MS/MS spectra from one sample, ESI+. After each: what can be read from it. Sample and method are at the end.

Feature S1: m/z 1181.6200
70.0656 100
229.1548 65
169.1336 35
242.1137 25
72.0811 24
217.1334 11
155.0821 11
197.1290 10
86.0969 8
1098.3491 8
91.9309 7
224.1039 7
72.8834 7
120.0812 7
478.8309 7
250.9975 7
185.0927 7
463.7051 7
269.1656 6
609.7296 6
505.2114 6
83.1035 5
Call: Tentative composition C56H85N12O16+. Likely class: Polypeptides. (p = 0.78). Retention time: 3.8 min.
Peak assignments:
269.1656 C17H21N2O+
242.1137 C10H16N3O4+
229.1548 C11H21N2O3+
224.1039 C10H14N3O3+
217.1334 C13H17N2O+
197.1290 C10H17N2O2+
185.0927 C8H13N2O3+
169.1336 C9H17N2O+
155.0821 C7H11N2O2+
120.0812 C8H10N+
86.0969 C5H12N+
72.0811 C4H10N+
70.0656 C4H8N+

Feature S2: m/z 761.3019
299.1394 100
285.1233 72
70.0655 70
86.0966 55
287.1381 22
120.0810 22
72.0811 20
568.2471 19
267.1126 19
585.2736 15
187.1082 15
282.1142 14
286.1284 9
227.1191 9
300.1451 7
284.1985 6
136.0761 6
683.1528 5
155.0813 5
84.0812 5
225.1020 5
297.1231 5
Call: Tentatively C=CC1=C(C)C(=CC2=NC(Cc3[nH]c(C=C4NC(=O)C(C)=C4C=C)c(C)c3CCC(=O)OC3OC(C(=O)O)C(O)C(O)C3O)C(CCC(=O)O)=C2C)NC1=O or a related isomer (C39H44N4O12, [M+H]+). (p = 0.50). Retention time: 3.8 min.
Structure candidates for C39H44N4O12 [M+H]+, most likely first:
C=CC1=C(C)C(=CC2=NC(Cc3[nH]c(C=C4NC(=O)C(C)=C4C=C)c(C)c3CCC(=O)OC3OC(C(=O)O)C(O)C(O)C3O)C(CCC(=O)O)=C2C)NC1=O 0.24
Bilirubin glucuronide, C=CC1=C(C)C(=Cc2[nH]c(Cc3[nH]c(C=C4NC(=O)C(C)=C4C=C)c(C)c3CCC(=O)O)c(CCC(=O)OC3OC(C(=O)O)C(O)C(O)C3O)c2C)NC1=O 0.21
C=CC1=C(C)C(=Cc2[nH]c(Cc3[nH]c(C=C4NC(=O)C(C)=C4C=C)c(C)c3CCC(=O)OC3C(O)C(O)OC(C(=O)O)C3O)c(CCC(=O)O)c2C)NC1=O 0.04
C=CC1=C(C)C(=Cc2[nH]c(Cc3[nH]c(C=C4NC(=O)C(C)=C4C=C)c(C)c3CCC(=O)O)c(CCC(=O)OC3C(O)C(O)OC(C(=O)O)C3O)c2C)NC1=O 0.04
none of these 0.47
Peak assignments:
299.1394 C17H19N2O3+
297.1231 C17H17N2O3+
285.1233 C16H17N2O3+
267.1126 C16H15N2O2+
227.1191 C14H15N2O+
225.1020 C14H13N2O+
187.1082 C8H15N2O3+
155.0813 C7H11N2O2+
136.0761 C8H10NO+
120.0810 C8H10N+
86.0966 C5H12N+
84.0812 C5H10N+
72.0811 C4H10N+
70.0655 C4H8N+

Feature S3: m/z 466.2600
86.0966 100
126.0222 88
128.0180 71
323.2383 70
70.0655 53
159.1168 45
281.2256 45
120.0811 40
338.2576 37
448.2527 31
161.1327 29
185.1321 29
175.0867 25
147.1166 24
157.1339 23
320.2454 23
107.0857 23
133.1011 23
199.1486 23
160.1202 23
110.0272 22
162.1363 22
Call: Low-mass fragments fit 161.1327 C12H17+, 159.1168 C12H15+, 157.1339 C8H17N2O+, 147.1166 C11H15+, 133.1011 C10H13+, 120.0811 C8H10N+, 107.0857 C8H11+, 86.0966 C5H12N+, 70.0655 C4H8N+. No confident formula. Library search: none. Retention time: 3.8 min.

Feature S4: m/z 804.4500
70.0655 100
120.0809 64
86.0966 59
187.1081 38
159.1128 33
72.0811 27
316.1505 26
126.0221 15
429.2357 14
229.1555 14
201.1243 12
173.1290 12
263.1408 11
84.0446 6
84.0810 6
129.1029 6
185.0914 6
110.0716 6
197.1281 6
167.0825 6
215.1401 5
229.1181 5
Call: Tentative composition C39H62N7O11+. (p = 0.69). Retention time: 3.8 min.
Structure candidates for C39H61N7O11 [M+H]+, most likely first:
CCC(C)C(NC(=O)C(CCC(=O)O)NC(=O)C(NC(=O)C(N)CO)C(C)C)C(=O)NC(C(=O)N1CCCC1C(=O)NC(Cc1ccccc1)C(=O)O)C(C)CC (in silico) 0.12
none of these 0.88
Peak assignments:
429.2357 C19H33N4O7+
316.1505 C13H22N3O6+
229.1555 C11H21N2O3+
229.1181 C10H17N2O4+
215.1401 C10H19N2O3+
201.1243 C9H17N2O3+
197.1281 C10H17N2O2+
187.1081 C8H15N2O3+
185.0914 C8H13N2O3+
173.1290 C8H17N2O2+
167.0825 C8H11N2O2+
159.1128 C7H15N2O2+
120.0809 C8H10N+
110.0716 C5H8N3+
86.0966 C5H12N+
84.0810 C5H10N+
84.0446 C4H6NO+
72.0811 C4H10N+
70.0655 C4H8N+

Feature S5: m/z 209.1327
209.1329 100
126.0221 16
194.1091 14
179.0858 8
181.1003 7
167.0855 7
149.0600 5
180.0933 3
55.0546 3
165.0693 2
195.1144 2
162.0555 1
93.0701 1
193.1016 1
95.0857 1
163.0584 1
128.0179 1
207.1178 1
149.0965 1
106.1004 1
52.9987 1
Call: Ion formula C16H17+; adduct and structure open. (p = 0.99). Retention time: 3.8 min.
Peak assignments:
209.1329 C16H17+ precursor
194.1091 C15H14+•
193.1016 C15H13+ loss of CH4
180.0933 C14H12+•
179.0858 C14H11+ loss of C2H6
167.0855 C13H11+ loss of C3H6
165.0693 C13H9+ loss of C3H8
95.0857 C7H11+
93.0701 C7H9+
55.0546 C4H7+

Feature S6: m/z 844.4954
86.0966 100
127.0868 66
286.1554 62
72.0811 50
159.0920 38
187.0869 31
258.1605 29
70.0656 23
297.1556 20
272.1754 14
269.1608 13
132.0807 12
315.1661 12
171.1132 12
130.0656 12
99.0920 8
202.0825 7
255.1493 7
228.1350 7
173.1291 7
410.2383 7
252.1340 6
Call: Tentative composition C41H66N9O10+. A better scan would help confirm this. (p = 0.87). Retention time: 3.8 min.
Peak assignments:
410.2383 C18H36NO9+
286.1554 C16H20N3O2+
272.1754 C16H22N3O+
258.1605 C15H20N3O+
255.1493 C16H19N2O+
252.1340 C12H18N3O3+
228.1350 C10H18N3O3+
202.0825 C7H12N3O4+
187.0869 C11H11N2O+
173.1291 C8H17N2O2+
171.1132 C8H15N2O2+
159.0920 C10H11N2+
132.0807 C9H10N+
130.0656 C9H8N+
127.0868 C6H11N2O+
99.0920 C5H11N2+
86.0966 C5H12N+
72.0811 C4H10N+
70.0656 C4H8N+

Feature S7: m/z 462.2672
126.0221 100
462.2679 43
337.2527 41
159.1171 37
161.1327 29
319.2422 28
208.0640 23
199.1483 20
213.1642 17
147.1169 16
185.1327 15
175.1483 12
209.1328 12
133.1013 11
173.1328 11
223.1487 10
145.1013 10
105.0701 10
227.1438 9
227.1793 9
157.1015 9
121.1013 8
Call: Tentative composition C26H40NO4S+. (p = 0.64). Retention time: 3.8 min.
Peak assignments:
462.2679 C26H40NO4S+ precursor
337.2527 C24H33O+
319.2422 C24H31+
227.1793 C17H23+
227.1438 C16H19O+
223.1487 C17H19+
213.1642 C16H21+
209.1328 C16H17+
208.0640 C7H14NO4S+
199.1483 C15H19+
185.1327 C14H17+
175.1483 C13H19+
173.1328 C13H17+
161.1327 C12H17+
159.1171 C12H15+
157.1015 C12H13+
147.1169 C11H15+
145.1013 C11H13+
133.1013 C10H13+
126.0221 C2H8NO3S+
121.1013 C9H13+
105.0701 C8H9+

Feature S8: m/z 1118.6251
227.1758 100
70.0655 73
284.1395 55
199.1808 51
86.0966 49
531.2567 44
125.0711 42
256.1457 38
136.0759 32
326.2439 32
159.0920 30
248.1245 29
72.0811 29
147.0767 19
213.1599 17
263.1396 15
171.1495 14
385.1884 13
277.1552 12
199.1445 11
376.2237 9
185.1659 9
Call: Tentative composition C56H84N11O13+. Likely class: Polypeptides. (p = 0.77). Retention time: 3.8 min.
Peak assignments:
326.2439 C17H32N3O3+
284.1395 C16H18N3O2+
277.1552 C15H21N2O3+
263.1396 C14H19N2O3+
248.1245 C9H18N3O5+
227.1758 C12H23N2O2+
213.1599 C11H21N2O2+
199.1808 C11H23N2O+
199.1445 C10H19N2O2+
185.1659 C10H21N2O+
171.1495 C9H19N2O+
159.0920 C10H11N2+
147.0767 C5H11N2O3+
136.0759 C8H10NO+
125.0711 C6H9N2O+
86.0966 C5H12N+
72.0811 C4H10N+
70.0655 C4H8N+

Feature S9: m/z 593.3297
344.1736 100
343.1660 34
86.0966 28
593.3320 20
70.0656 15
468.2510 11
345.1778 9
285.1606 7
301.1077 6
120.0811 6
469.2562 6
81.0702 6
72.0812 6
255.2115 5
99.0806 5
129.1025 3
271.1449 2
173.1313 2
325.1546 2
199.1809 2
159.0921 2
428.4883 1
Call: Low-mass fragments fit 120.0811 C8H10N+, 86.0966 C5H12N+, 81.0702 C6H9+, 72.0812 C4H10N+, 70.0656 C4H8N+. No confident formula. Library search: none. Retention time: 3.8 min.

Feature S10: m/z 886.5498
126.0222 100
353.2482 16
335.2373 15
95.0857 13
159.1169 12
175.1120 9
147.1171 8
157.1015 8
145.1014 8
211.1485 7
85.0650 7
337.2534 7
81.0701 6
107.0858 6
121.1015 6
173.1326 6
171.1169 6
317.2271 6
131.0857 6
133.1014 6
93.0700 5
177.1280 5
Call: Low-mass fragments fit 173.1326 C13H17+, 171.1169 C13H15+, 159.1169 C12H15+, 157.1015 C12H13+, 147.1171 C11H15+, 145.1014 C11H13+, 133.1014 C10H13+, 131.0857 C10H11+, 121.1015 C9H13+, 107.0858 C8H11+, 95.0857 C7H11+, 93.0700 C7H9+, 85.0650 C5H9O+, 81.0701 C6H9+. No confident formula. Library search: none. Retention time: 3.8 min.

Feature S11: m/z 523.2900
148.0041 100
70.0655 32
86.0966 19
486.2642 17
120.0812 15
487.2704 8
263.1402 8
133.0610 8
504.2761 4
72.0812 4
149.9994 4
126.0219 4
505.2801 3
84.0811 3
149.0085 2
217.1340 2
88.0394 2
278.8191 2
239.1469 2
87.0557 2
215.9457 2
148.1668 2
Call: Tentative composition C29H39N4O5+. A better scan would help confirm this. (p = 0.57). Retention time: 3.8 min.
Peak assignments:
487.2704 C29H35N4O3+ loss of 2 H2O
486.2642 C29H34N4O3+•
263.1402 C14H19N2O3+
133.0610 C4H9N2O3+
120.0812 C8H10N+
86.0966 C5H12N+
70.0655 C4H8N+

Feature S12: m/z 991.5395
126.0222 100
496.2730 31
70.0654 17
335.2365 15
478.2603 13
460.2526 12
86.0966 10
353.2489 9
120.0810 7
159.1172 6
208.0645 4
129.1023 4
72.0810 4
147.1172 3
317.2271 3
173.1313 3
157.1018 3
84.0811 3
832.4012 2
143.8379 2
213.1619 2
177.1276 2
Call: Tentative composition C52H83N2O12S2+. (p = 0.71). Retention time: 3.8 min.
Peak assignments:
496.2730 C26H42NO6S+
460.2526 C26H38NO4S+
353.2489 C24H33O2+
159.1172 C12H15+
126.0222 C2H8NO3S+
120.0810 C8H10N+
86.0966 C5H12N+
70.0654 C4H8N+

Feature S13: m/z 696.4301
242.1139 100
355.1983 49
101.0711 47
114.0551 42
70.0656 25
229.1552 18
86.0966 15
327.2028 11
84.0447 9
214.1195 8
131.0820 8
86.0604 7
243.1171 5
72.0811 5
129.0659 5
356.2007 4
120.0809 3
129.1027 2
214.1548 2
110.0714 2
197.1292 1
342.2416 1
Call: Tentative composition C33H58N7O9+. (p = 0.69). Retention time: 3.8 min.
Peak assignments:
355.1983 C16H27N4O5+
242.1139 C10H16N3O4+
229.1552 C11H21N2O3+
214.1195 C9H16N3O3+
131.0820 C5H11N2O2+
129.0659 C5H9N2O2+
114.0551 C5H8NO2+
101.0711 C4H9N2O+
86.0966 C5H12N+
86.0604 C4H8NO+
84.0447 C4H6NO+
72.0811 C4H10N+
70.0656 C4H8N+

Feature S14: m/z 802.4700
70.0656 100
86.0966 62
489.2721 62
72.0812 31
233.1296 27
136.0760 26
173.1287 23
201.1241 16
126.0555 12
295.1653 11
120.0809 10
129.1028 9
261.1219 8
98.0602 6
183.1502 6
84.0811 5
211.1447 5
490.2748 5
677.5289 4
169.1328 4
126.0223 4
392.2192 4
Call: Tentative composition C40H64N7O10+. (p = 0.63). Retention time: 3.9 min.
Peak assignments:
489.2721 C25H37N4O6+
295.1653 C15H23N2O4+
233.1296 C13H17N2O2+
211.1447 C11H19N2O2+
201.1241 C9H17N2O3+
183.1502 C10H19N2O+
173.1287 C8H17N2O2+
136.0760 C8H10NO+
126.0555 C6H8NO2+
120.0809 C8H10N+
98.0602 C5H8NO+
86.0966 C5H12N+
84.0811 C5H10N+
72.0812 C4H10N+
70.0656 C4H8N+

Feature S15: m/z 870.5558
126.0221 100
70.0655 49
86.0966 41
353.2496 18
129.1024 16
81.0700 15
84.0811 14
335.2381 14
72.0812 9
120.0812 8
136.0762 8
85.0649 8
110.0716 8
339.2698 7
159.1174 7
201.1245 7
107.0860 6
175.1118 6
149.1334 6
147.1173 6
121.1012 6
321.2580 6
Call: Low-mass fragments fit 159.1174 C12H15+, 147.1173 C11H15+, 136.0762 C8H10NO+, 121.1012 C9H13+, 120.0812 C8H10N+, 110.0716 C5H8N3+, 107.0860 C8H11+, 86.0966 C5H12N+, 85.0649 C5H9O+, 84.0811 C5H10N+, 81.0700 C6H9+, 72.0812 C4H10N+, 70.0655 C4H8N+. No confident formula. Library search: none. Retention time: 3.9 min.

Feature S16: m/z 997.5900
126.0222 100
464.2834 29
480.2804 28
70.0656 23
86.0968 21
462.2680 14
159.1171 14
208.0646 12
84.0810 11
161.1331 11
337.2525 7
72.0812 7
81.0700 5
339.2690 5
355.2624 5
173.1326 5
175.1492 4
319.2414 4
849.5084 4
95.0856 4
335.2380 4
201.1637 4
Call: Low-mass fragments fit 161.1331 C12H17+, 159.1171 C12H15+, 86.0968 C5H12N+, 84.0810 C5H10N+, 81.0700 C6H9+, 72.0812 C4H10N+, 70.0656 C4H8N+. No confident formula. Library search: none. Retention time: 3.9 min.

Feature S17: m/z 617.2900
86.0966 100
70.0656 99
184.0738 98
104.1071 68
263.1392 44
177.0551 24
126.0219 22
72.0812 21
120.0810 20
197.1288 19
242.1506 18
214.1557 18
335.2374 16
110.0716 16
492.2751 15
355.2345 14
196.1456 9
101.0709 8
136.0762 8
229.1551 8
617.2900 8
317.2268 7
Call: Low-mass fragments fit 136.0762 C8H10NO+, 120.0810 C8H10N+, 110.0716 C5H8N3+, 104.1071 C5H14NO+, 101.0709 C4H9N2O+, 86.0966 C5H12N+, 72.0812 C4H10N+, 70.0656 C4H8N+. No confident formula. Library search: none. Retention time: 3.9 min.

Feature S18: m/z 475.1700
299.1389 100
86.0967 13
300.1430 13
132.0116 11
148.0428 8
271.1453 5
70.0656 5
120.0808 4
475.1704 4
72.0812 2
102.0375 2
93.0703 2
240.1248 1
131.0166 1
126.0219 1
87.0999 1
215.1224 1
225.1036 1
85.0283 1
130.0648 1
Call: Neutral losses: C6H8O6 to 299.1389. Low-mass fragments fit 86.0967 C5H12N+, 70.0656 C4H8N+. No confident formula. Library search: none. Retention time: 3.9 min.

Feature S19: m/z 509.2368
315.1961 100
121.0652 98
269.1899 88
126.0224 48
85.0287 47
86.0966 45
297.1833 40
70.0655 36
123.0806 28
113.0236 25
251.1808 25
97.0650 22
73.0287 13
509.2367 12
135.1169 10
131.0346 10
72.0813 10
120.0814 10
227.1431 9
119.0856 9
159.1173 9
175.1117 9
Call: Low-mass fragments fit 159.1173 C12H15+, 135.1169 C10H15+, 123.0806 C8H11O+, 121.0652 C8H9O+, 120.0814 C8H10N+, 119.0856 C9H11+, 113.0236 C5H5O3+, 97.0650 C6H9O+, 86.0966 C5H12N+, 85.0287 C4H5O2+, 73.0287 C3H5O2+, 72.0813 C4H10N+, 70.0655 C4H8N+. No confident formula. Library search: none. Retention time: 3.9 min.

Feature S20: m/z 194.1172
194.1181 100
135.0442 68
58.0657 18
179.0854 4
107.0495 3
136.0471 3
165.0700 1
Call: [M]+ of C11H16NO2; best candidate, uncertain: (4-carboxyphenyl)methyl-trimethylazanium, C[N+](C)(C)Cc1ccc(C(=O)O)cc1. (p = 0.58). Retention time: 3.9 min.
Structure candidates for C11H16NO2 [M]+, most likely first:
(4-carboxyphenyl)methyl-trimethylazanium, C[N+](C)(C)Cc1ccc(C(=O)O)cc1 0.58
(3-carboxyphenyl)methyl-trimethylazanium, C[N+](C)(C)Cc1cccc(C(=O)O)c1 0.06
none of these 0.36
Peak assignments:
194.1181 C11H16NO2+ precursor
135.0442 C8H7O2+ loss of C3H9N
107.0495 C7H7O+ loss of C4H9NO
58.0657 C3H8N+

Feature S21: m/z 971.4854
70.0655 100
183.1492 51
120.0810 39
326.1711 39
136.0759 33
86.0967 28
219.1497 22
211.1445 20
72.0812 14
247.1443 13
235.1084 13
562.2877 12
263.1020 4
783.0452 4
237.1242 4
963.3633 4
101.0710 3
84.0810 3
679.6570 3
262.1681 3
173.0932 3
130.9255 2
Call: Likely formula C50H66N8O12 ([M+H]+, ion C50H67N8O12+). (p = 0.82). Retention time: 3.9 min.
Peak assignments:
326.1711 C15H24N3O5+
263.1020 C13H15N2O4+
247.1443 C14H19N2O2+
235.1084 C12H15N2O3+
219.1497 C13H19N2O+
211.1445 C11H19N2O2+
183.1492 C10H19N2O+
136.0759 C8H10NO+
120.0810 C8H10N+
86.0967 C5H12N+
72.0812 C4H10N+
70.0655 C4H8N+

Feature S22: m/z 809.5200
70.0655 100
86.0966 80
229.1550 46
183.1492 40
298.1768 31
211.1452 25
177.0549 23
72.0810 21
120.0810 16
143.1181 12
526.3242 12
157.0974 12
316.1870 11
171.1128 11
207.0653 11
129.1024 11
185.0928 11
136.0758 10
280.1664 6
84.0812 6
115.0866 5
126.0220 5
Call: Low-mass fragments fit 171.1128 C8H15N2O2+, 157.0974 C7H13N2O2+, 143.1181 C7H15N2O+, 136.0758 C8H10NO+, 120.0810 C8H10N+, 86.0966 C5H12N+, 84.0812 C5H10N+, 72.0810 C4H10N+, 70.0655 C4H8N+. No confident formula. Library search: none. Retention time: 3.9 min.

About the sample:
Source: Mus musculus
Instrument: Q Exactive
Extract: methanol-water (1:1)
Method: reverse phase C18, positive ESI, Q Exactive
Material: jejunum
Title: ABX 3D Mouse Plates 1-16
